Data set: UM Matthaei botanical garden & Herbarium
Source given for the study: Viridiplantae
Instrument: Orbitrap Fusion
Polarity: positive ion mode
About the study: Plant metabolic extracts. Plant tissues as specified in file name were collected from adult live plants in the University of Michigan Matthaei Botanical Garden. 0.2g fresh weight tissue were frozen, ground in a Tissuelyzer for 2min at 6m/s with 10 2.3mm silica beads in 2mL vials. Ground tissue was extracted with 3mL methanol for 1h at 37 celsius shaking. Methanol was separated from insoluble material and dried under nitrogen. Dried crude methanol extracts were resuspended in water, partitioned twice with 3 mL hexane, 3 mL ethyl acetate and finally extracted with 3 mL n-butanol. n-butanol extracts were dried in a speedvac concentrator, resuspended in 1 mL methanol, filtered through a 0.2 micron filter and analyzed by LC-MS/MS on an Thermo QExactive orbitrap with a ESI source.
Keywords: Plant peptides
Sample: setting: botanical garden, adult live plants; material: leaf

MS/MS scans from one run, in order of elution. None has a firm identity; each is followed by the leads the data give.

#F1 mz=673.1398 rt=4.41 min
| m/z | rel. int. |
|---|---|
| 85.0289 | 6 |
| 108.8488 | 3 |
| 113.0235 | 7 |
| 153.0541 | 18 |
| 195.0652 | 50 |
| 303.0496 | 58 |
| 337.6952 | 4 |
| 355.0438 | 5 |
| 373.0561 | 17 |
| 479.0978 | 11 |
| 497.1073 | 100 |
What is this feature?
Tentative composition C29H30NaO17+. This ion alone may not settle the call.
Fragment ions: m/z 497.1073 C23H22NaO11+ loss of C6H8O6; m/z 355.0438 C16H12NaO8+; m/z 303.0496 C13H12NaO7+; m/z 195.0652 C10H11O4+; m/z 113.0235 C5H5O3+; m/z 85.0289 C4H5O2+

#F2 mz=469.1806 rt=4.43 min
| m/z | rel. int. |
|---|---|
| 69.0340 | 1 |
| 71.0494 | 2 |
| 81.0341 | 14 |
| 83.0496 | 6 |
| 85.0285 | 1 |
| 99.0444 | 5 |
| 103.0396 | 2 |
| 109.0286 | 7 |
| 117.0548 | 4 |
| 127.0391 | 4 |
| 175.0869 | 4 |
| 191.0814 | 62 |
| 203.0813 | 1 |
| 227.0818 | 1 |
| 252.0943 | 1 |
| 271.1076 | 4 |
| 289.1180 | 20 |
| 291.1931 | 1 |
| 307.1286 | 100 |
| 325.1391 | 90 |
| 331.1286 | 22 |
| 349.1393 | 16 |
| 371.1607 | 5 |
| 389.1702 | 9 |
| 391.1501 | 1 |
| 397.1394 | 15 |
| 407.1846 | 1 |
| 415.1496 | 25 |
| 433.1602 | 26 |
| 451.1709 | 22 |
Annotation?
Tentative composition C21H29N2O10+.
Fragment ions: m/z 451.1709 C21H27N2O9+ loss of H2O; m/z 433.1602 C21H25N2O8+ loss of 2 H2O; m/z 397.1394 C21H21N2O6+ loss of H8O4; m/z 371.1607 C20H23N2O5+ loss of CH6O5; m/z 349.1393 C17H21N2O6+ loss of C4H8O4; m/z 331.1286 C17H19N2O5+ loss of C4H10O5; m/z 325.1391 C15H21N2O6+ loss of C6H8O4; m/z 307.1286 C15H19N2O5+ loss of C6H10O5; m/z 289.1180 C12H19NO7+•; m/z 271.1076 C15H15N2O3+ loss of C6H14O7; m/z 191.0814 C10H11N2O2+; m/z 127.0391 C6H7O3+; m/z 109.0286 C6H5O2+; m/z 99.0444 C5H7O2+; m/z 83.0496 C5H7O+; m/z 81.0341 C5H5O+

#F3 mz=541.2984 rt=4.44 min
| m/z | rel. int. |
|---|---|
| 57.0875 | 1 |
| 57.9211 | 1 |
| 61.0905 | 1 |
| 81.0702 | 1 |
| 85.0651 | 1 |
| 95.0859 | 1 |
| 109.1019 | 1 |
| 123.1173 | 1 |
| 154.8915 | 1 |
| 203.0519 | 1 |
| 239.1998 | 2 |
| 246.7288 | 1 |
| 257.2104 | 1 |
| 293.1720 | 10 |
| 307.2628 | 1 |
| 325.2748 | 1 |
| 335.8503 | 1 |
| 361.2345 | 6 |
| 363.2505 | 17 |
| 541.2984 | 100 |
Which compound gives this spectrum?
C26H46NaO10+; most likely C26H46O10 as [M+Na]+. No structure assigned.
Fragment ions: m/z 541.2984 C26H46NaO10+ precursor; m/z 363.2505 C20H36NaO4+ loss of C6H10O6; m/z 325.2748 C20H37O3+; m/z 307.2628 C18H36NaO2+; m/z 239.1998 C13H28NaO2+; m/z 123.1173 C9H15+; m/z 109.1019 C8H13+; m/z 95.0859 C7H11+; m/z 85.0651 C5H9O+; m/z 81.0702 C6H9+

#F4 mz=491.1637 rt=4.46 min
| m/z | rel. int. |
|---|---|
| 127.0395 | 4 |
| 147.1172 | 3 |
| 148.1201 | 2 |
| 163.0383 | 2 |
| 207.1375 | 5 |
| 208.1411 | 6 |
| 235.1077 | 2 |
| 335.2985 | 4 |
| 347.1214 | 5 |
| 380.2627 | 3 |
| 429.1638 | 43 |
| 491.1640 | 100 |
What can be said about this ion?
Tentative composition C21H28N2NaO10+. This ion alone may not settle the call.
Fragment ions: m/z 491.1640 C21H28N2NaO10+ precursor; m/z 429.1638 C20H26N2NaO7+ loss of CH2O3; m/z 347.1214 C15H20N2NaO6+ loss of C6H8O4; m/z 235.1077 C12H15N2O3+; m/z 207.1375 C11H20NaO2+; m/z 147.1172 C11H15+; m/z 127.0395 C6H7O3+

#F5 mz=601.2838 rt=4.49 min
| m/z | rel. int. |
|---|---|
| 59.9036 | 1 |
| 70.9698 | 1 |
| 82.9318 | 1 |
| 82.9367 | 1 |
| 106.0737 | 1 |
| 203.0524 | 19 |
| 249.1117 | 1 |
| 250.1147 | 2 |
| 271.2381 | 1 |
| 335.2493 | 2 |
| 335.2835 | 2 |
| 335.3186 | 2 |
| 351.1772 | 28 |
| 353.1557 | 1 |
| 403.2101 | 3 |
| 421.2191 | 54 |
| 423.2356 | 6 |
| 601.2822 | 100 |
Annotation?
Ion formula C27H46NaO13+; adduct and structure open. This scan alone may not settle the call.

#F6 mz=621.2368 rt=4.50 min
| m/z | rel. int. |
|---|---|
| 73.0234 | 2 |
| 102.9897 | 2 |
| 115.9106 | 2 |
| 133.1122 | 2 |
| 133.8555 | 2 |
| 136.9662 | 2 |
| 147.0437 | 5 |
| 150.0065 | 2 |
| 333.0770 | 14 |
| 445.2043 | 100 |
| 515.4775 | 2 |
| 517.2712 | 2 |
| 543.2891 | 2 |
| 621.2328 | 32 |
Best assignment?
Tentative composition C27H41O16+. This scan alone may not settle the call.

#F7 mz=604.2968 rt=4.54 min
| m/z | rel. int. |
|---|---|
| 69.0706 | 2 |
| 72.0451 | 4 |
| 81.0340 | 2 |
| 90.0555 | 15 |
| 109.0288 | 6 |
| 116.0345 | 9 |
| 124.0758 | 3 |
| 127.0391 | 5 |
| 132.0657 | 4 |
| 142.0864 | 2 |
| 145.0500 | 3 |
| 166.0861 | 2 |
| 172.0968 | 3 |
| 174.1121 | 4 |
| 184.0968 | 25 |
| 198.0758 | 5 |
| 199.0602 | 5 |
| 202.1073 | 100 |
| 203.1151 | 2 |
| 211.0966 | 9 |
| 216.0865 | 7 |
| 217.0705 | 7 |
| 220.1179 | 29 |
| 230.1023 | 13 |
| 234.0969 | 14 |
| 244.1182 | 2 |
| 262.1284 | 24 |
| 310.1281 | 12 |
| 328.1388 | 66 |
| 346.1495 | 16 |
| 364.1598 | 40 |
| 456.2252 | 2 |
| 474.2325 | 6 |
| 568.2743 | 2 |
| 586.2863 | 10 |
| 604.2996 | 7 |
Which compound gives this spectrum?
Tentative composition C28H46NO13+.
Fragment ions: m/z 604.2996 C28H46NO13+ precursor; m/z 586.2863 C28H44NO12+ loss of H2O; m/z 346.1495 C15H24NO8+; m/z 328.1388 C15H22NO7+; m/z 262.1284 C11H20NO6+; m/z 230.1023 C10H16NO5+; m/z 220.1179 C9H18NO5+; m/z 217.0705 C9H13O6+; m/z 216.0865 C9H14NO5+; m/z 211.0966 C11H15O4+; m/z 202.1073 C9H16NO4+; m/z 199.0602 C9H11O5+; m/z 184.0968 C9H14NO3+; m/z 127.0391 C6H7O3+; m/z 116.0345 C4H6NO3+; m/z 109.0288 C6H5O2+; m/z 90.0555 C3H8NO2+; m/z 72.0451 C3H6NO+

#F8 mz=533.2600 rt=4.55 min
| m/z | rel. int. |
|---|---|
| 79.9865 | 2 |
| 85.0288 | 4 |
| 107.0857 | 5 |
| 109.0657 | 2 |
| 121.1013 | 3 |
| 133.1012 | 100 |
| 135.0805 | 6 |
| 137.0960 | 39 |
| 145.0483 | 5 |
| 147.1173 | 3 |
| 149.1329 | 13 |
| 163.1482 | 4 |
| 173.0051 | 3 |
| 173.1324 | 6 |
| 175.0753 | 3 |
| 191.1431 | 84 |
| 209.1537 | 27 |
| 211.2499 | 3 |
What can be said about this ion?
[M+H]+ of C25H40O12; a weak lead is CC1=CC(=O)CC(C)(C)C1C=CC(C)OC1OC(CO)C(O)C(O)C1OC1OC(CO)C(O)C(O)C1O or something close to it. Class: Fatty Acyls.
Ranked candidates for C25H40O12 [M+H]+: CC1=CC(=O)CC(C)(C)C1C=CC(C)OC1OC(CO)C(O)C(O)C1OC1OC(CO)C(O)C(O)C1O, p=0.12; CC1=CC(=O)CC(C)(C)C1C=CC(C)OC1OC(COC2OC(CO)C(O)C(O)C2O)C(O)C(O)C1O, p=0.11; none of these, p=0.77
Fragment ions: m/z 209.1537 C13H21O2+; m/z 191.1431 C13H19O+; m/z 173.1324 C13H17+; m/z 149.1329 C11H17+; m/z 137.0960 C9H13O+; m/z 135.0805 C9H11O+; m/z 133.1012 C10H13+; m/z 107.0857 C8H11+

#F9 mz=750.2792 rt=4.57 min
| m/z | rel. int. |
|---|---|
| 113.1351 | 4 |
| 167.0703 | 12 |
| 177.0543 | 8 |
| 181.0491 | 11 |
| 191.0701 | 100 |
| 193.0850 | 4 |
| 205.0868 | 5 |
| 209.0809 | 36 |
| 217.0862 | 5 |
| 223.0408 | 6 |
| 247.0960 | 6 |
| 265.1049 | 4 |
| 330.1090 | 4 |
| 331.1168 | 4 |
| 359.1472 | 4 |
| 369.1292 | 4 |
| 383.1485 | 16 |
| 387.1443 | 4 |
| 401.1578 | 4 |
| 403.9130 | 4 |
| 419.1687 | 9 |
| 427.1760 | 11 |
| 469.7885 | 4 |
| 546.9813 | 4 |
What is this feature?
Ion formula C32H48NO19+; adduct and structure open. This scan alone may not settle the call.

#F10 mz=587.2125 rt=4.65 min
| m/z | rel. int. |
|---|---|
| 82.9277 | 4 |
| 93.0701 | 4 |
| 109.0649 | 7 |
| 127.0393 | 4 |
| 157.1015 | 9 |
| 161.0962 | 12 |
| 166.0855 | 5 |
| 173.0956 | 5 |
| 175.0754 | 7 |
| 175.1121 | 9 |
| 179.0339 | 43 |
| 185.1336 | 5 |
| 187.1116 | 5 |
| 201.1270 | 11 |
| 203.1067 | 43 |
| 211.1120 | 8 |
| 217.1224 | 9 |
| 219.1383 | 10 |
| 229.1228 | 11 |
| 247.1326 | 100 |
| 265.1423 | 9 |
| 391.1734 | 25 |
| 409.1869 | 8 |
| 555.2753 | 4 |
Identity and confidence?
Tentative composition C30H35O12+.

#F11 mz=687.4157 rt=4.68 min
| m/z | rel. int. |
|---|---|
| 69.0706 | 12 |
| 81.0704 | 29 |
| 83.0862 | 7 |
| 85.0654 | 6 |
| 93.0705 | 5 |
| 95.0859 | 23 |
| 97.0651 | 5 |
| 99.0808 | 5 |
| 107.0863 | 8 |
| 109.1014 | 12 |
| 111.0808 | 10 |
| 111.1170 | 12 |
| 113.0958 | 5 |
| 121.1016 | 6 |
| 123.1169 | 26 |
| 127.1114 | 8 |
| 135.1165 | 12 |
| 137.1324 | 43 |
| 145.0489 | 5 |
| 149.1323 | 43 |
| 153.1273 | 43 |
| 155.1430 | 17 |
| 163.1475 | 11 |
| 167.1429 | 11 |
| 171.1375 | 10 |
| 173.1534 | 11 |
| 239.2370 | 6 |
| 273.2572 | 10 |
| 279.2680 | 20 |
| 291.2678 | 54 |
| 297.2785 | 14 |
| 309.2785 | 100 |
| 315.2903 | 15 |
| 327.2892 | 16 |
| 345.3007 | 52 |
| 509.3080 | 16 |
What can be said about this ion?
C32H63O15+; most likely C32H62O15 as [M+H]+. No structure assigned.
Fragment ions: m/z 345.3007 C20H41O4+; m/z 327.2892 C20H39O3+; m/z 315.2903 C19H39O3+; m/z 297.2785 C19H37O2+; m/z 279.2680 C19H35O+; m/z 239.2370 C16H31O+; m/z 173.1534 C10H21O2+; m/z 167.1429 C11H19O+; m/z 155.1430 C10H19O+; m/z 153.1273 C10H17O+; m/z 149.1323 C11H17+; m/z 137.1324 C10H17+; m/z 135.1165 C10H15+; m/z 127.1114 C8H15O+; m/z 123.1169 C9H15+; m/z 121.1016 C9H13+; m/z 113.0958 C7H13O+; m/z 111.1170 C8H15+; m/z 111.0808 C7H11O+; m/z 109.1014 C8H13+; m/z 107.0863 C8H11+; m/z 99.0808 C6H11O+; m/z 97.0651 C6H9O+; m/z 95.0859 C7H11+; m/z 93.0705 C7H9+; m/z 85.0654 C5H9O+; m/z 83.0862 C6H11+; m/z 81.0704 C6H9+; m/z 69.0706 C5H9+

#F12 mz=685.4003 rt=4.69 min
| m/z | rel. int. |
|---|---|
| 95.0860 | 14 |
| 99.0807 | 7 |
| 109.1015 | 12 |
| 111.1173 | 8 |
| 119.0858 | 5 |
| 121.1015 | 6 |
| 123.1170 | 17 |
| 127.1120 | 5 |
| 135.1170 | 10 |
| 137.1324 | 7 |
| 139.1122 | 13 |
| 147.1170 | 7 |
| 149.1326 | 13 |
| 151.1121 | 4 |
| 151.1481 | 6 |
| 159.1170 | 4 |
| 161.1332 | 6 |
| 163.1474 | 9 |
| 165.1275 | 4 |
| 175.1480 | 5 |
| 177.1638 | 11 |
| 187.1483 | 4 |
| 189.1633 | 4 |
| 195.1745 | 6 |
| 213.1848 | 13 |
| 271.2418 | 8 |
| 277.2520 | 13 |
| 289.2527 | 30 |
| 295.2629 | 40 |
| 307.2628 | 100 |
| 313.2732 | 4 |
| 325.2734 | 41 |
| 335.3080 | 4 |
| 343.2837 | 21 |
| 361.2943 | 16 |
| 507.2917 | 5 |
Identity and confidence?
C32H61O15+; most likely C32H60O15 as [M+H]+. No structure assigned.
Fragment ions: m/z 325.2734 C20H37O3+; m/z 295.2629 C19H35O2+; m/z 289.2527 C20H33O+; m/z 271.2418 C20H31+; m/z 213.1848 C13H25O2+; m/z 195.1745 C13H23O+; m/z 187.1483 C14H19+; m/z 177.1638 C13H21+; m/z 175.1480 C13H19+; m/z 165.1275 C11H17O+; m/z 161.1332 C12H17+; m/z 159.1170 C12H15+; m/z 151.1481 C11H19+; m/z 149.1326 C11H17+; m/z 147.1170 C11H15+; m/z 139.1122 C9H15O+; m/z 137.1324 C10H17+; m/z 135.1170 C10H15+; m/z 127.1120 C8H15O+; m/z 123.1170 C9H15+; m/z 121.1015 C9H13+; m/z 119.0858 C9H11+; m/z 111.1173 C8H15+; m/z 109.1015 C8H13+; m/z 99.0807 C6H11O+; m/z 95.0860 C7H11+

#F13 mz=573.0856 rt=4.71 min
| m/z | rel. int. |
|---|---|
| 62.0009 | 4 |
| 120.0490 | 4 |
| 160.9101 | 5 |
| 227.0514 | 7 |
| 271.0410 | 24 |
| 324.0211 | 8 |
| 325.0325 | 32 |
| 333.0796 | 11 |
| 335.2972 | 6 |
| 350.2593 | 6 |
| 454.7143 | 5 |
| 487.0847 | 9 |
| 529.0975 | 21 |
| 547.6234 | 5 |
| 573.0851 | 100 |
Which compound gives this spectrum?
[M+Na]+ of C24H22O15; a weak lead is Quercetin 3-O-malonylglucoside, O=C(O)CC(=O)OCC1OC(Oc2c(-c3ccc(O)c(O)c3)oc3cc(O)cc(O)c3c2=O)C(O)C(O)C1O or something close to it. Class: Flavonoids.
Ranked candidates for C24H22O15 [M+Na]+: Quercetin 3-O-malonylglucoside, O=C(O)CC(=O)OCC1OC(Oc2c(-c3ccc(O)c(O)c3)oc3cc(O)cc(O)c3c2=O)C(O)C(O)C1O, p=0.53; O=C(O)CC(=O)OC1C(O)C(CO)OC(Oc2c(-c3ccc(O)c(O)c3)oc3cc(O)cc(O)c3c2=O)C1O, p=0.07; O=C(O)CC(=O)OC1C(Oc2c(-c3ccc(O)c(O)c3)oc3cc(O)cc(O)c3c2=O)OC(CO)C(O)C1O, p=0.05; none of these, p=0.35
Fragment ions: m/z 573.0851 C24H22NaO15+ precursor; m/z 529.0975 C23H22NaO13+ loss of CO2; m/z 487.0847 C21H20NaO12+ loss of C3H2O3; m/z 325.0325 C15H10NaO7+

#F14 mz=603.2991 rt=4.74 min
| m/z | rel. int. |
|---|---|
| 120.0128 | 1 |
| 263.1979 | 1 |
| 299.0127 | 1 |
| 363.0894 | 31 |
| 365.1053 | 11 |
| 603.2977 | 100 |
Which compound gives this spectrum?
Ion formula C27H48NaO13+; adduct and structure open. This scan alone may not settle the call.

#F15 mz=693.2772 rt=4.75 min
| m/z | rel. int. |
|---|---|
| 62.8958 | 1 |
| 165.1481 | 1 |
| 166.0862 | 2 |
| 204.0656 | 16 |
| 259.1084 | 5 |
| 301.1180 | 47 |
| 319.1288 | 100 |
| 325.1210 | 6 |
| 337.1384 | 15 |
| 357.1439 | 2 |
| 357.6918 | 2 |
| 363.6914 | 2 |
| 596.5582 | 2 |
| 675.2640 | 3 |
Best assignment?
C35H41N4O11+; most likely C35H40N4O11 as [M+H]+. No structure assigned. Class: Tetrapyrroles and derivatives.
Ranked candidates for C35H40N4O11 [M+H]+: COC(=O)C1C(=O)c2c([nH]c(Cc3[nH]c(C=O)c(C)c3CCO)c2C)C1c1[nH]c(C=C2NC(=O)C(C(O)CO)=C2CO)c(C)c1CCC(=O)O (in silico), p=0.11; none of these, p=0.89
Fragment ions: m/z 325.1210 C18H17N2O4+; m/z 319.1288 C16H19N2O5+; m/z 301.1180 C16H17N2O4+; m/z 259.1084 C14H15N2O3+; m/z 204.0656 C11H10NO3+

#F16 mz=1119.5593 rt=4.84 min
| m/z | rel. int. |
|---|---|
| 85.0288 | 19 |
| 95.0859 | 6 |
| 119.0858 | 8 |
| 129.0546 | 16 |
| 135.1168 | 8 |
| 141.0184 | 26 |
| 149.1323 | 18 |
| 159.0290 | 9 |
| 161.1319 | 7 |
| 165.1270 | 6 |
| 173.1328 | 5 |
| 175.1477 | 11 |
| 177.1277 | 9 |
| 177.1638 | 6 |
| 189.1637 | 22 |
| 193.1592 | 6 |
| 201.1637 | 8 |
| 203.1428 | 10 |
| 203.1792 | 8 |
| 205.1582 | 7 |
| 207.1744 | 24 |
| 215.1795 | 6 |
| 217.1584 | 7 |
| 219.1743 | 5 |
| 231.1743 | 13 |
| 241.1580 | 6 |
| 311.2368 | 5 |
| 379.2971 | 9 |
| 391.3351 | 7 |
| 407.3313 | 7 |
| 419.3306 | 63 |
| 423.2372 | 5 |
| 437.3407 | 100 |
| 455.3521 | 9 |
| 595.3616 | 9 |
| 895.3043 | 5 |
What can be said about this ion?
Ion formula C54H87O24+; adduct and structure open. Class: Prenol lipids.
Fragment ions: m/z 455.3521 C30H47O3+; m/z 419.3306 C30H43O+; m/z 407.3313 C29H43O+; m/z 311.2368 C22H31O+; m/z 231.1743 C16H23O+; m/z 219.1743 C15H23O+; m/z 215.1795 C16H23+; m/z 207.1744 C14H23O+; m/z 201.1637 C15H21+; m/z 193.1592 C13H21O+; m/z 189.1637 C14H21+; m/z 177.1638 C13H21+; m/z 177.1277 C12H17O+; m/z 173.1328 C13H17+; m/z 159.0290 C6H7O5+; m/z 149.1323 C11H17+; m/z 141.0184 C6H5O4+; m/z 135.1168 C10H15+; m/z 129.0546 C6H9O3+; m/z 119.0858 C9H11+; m/z 95.0859 C7H11+; m/z 85.0288 C4H5O2+
